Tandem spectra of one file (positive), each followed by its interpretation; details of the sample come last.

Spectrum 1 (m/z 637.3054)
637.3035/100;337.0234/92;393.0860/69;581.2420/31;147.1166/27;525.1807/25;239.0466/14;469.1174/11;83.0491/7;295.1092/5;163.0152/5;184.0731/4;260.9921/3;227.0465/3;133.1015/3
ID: Tentatively CC(C)(C)c1ccc(OP2(=O)OCC3(CO2)COP(=O)(Oc2ccc(C(C)(C)C)cc2C(C)(C)C)OC3)c(C(C)(C)C)c1 (C33H50O8P2, [M+H]+). RT 16.5 min.
Ranked candidates for C33H50O8P2 [M+H]+: CC(C)(C)c1ccc(OP2(=O)OCC3(CO2)COP(=O)(Oc2ccc(C(C)(C)C)cc2C(C)(C)C)OC3)c(C(C)(C)C)c1 63%; other 37%
Peak assignments: 637.3035: C33H51O8P2+ precursor; 581.2420: C29H43O8P2+ (loss of C4H8); 525.1807: C25H35O8P2+; 469.1174: C21H27O8P2+; 393.0860: C15H23O8P2+; 239.0466: C11H12O4P+; 163.0152: C5H8O4P+; 147.1166: C11H15+; 83.0491: C5H7O+

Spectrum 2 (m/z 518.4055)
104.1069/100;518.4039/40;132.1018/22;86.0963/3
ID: Tentatively LDGCC 18:0, CCCCCCCCCCCCCCCCCC(=O)OCC(O)COC(OCC[N+](C)(C)C)C(=O)[O-] or a related isomer (C28H55NO7, [M+H]+). RT 15.6 min.
Ranked candidates for C28H55NO7 [M+H]+: LDGCC 18:0, CCCCCCCCCCCCCCCCCC(=O)OCC(O)COC(OCC[N+](C)(C)C)C(=O)[O-] 61%; other 39%
Peak assignments: 518.4039: C28H56NO7+ precursor; 132.1018: C6H14NO2+; 104.1069: C5H14NO+

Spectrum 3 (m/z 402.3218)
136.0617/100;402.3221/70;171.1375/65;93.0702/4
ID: Likely formula C23H39N5O ([M+H]+, ion C23H40N5O+). This scan alone may not settle the call. RT 15.9 min.
Ranked candidates for C23H39N5O [M+H]+: CCCCCCCCCCCCCCCCCC(=O)Nc1ncnc2nc[nH]c12 (in silico) 17%; other 83%
Peak assignments: 402.3221: C23H40N5O+ precursor; 136.0617: C5H6N5+

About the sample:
Sample origin: Orbicella faveolata
MS platform: impact II
Preparation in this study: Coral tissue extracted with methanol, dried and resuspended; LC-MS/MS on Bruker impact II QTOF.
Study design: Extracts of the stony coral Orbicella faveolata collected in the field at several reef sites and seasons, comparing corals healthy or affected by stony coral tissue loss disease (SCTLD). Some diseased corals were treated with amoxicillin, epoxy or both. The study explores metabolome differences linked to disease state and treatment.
Setting: Sand
Material: coral tissue extract
Treatment: amoxicillin
Time: Fall
Health: SCTLD present
Project: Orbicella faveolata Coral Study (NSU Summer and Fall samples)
